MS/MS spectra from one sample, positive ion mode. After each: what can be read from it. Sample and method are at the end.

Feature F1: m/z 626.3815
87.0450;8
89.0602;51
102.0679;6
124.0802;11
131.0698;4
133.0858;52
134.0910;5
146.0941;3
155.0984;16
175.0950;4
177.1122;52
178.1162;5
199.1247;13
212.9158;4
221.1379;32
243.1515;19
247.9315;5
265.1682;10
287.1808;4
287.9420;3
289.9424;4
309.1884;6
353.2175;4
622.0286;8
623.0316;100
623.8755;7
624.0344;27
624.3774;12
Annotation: By mass alone: 133.0858 C6H13O3+, 89.0602 C4H9O2+. RT = 218 s

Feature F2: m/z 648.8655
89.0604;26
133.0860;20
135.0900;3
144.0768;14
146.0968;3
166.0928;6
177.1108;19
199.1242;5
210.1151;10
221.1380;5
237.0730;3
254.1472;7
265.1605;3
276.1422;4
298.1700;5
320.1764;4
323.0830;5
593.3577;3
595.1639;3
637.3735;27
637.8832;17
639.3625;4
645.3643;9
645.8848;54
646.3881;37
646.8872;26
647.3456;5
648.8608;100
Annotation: By mass alone: 146.0968 C10H12N+, 133.0860 C6H13O3+. RT = 218 s

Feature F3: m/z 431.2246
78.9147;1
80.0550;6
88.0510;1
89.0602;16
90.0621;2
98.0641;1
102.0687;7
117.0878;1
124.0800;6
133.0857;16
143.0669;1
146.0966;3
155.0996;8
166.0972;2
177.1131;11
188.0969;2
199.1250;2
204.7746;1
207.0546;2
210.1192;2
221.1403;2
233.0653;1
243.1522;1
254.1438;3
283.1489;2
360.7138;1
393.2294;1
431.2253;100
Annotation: The ion is C19H36NaO9+. Another ion of the same compound would help confirm this. RT = 219 s

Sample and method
Species: Homo sapiens
Instrument: maXis
Study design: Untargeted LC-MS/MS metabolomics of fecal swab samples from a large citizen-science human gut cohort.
Material: feces
Extract: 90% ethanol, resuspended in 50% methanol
Clinical group: unhealthy (not otherwise specified)
Data set: AmericanGut3K dataset
